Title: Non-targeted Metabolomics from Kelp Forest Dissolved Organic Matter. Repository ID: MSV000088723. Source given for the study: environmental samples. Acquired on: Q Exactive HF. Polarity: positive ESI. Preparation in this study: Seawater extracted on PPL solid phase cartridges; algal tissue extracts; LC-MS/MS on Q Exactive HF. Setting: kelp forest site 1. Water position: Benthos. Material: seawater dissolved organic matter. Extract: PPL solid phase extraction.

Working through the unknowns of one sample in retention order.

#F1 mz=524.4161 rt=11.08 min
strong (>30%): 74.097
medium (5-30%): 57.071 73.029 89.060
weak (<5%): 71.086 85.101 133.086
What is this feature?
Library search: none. Ranked ion formulas (unconfirmed): C27H58NO8+ 0.75. Assuming C27H58NO8+: main product ions: 85.101 C6H13+, 73.029 C3H5O2+, 71.086 C5H11+, 57.071 C4H9+.

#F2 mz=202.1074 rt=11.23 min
strong (>30%): 73.029 [C3H5O2+] 130.086 [C6H12NO2+] 161.082 202.108 [precursor]
medium (5-30%): 79.030 93.045 120.056 179.093
weak (<5%): 121.064 134.071
Annotation?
The ion is C9H16NO4+. Likely class: Carboxylic acids and derivatives. This scan alone may not settle the call. (p = 0.97)

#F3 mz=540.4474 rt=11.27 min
strong (>30%): 74.097 89.060 133.086
medium (5-30%): 57.070 [C4H9+] 68.892 126.837
Annotation?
The ion is C28H62NO8+. Likely class: Organooxygen compounds. This scan alone may not settle the call. (p = 0.92)

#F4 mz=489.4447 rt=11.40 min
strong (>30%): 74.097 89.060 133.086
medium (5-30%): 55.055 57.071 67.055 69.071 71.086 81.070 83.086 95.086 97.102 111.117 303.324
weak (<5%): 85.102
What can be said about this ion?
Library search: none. No formula scored well. Low-mass fragments fit 133.086 C6H13O3+, 111.117 C8H15+, 97.102 C7H13+, 95.086 C7H11+, 89.060 C4H9O2+, 83.086 C6H11+, 81.070 C6H9+, 74.097 C4H12N+, 71.086 C5H11+, 69.071 C5H9+, 67.055 C5H7+.

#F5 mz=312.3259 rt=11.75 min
strong (>30%): 312.326 [precursor]
medium (5-30%): 57.071 [C4H9+] 88.076 [C4H10NO+] 102.092 [C5H12NO+]
weak (<5%): 60.081 [C3H10N+] 69.070 [C5H9+] 71.050 [C4H7O+] 71.086 [C5H11+] 74.061 [C3H8NO+] 74.097 [C4H12N+] 81.070 [C6H9+] 83.086 [C6H11+] 85.102 [C6H13+] 95.086 [C7H11+] 97.102 [C7H13+] 100.076 [C5H10NO+] 114.092 [C6H12NO+] 116.107 [C6H14NO+] 130.123 [C7H16NO+] 303.339
Best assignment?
[M+H]+ of C20H41NO; a weak lead is Icosanamide, CCCCCCCCCCCCCCCCCCCC(N)=O or something close to it. Likely class: Fatty Acyls. (p = 0.53).
Possible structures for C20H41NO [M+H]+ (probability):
  0.35 Icosanamide, CCCCCCCCCCCCCCCCCCCC(N)=O
  0.65 none of these

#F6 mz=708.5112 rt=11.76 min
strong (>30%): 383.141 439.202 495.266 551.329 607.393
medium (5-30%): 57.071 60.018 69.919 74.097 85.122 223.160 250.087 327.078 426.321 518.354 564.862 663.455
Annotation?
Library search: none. No formula scored well. Losses from the precursor: C2H7N to 663.455. Low-mass fragments fit 74.097 C4H12N+.

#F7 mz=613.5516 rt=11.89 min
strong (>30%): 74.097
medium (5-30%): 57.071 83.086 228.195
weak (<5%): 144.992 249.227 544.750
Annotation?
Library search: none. Ranked ion formulas (unconfirmed): C36H73N2O5+ 0.42. Low-mass fragments fit 83.086 C6H11+, 74.097 C4H12N+, 57.071 C4H9+.

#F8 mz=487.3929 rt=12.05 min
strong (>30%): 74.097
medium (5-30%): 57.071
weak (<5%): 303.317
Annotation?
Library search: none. Ranked ion formulas (unconfirmed): C27H55N2O3S+ 0.18. Low-mass fragments fit 74.097 C4H12N+.
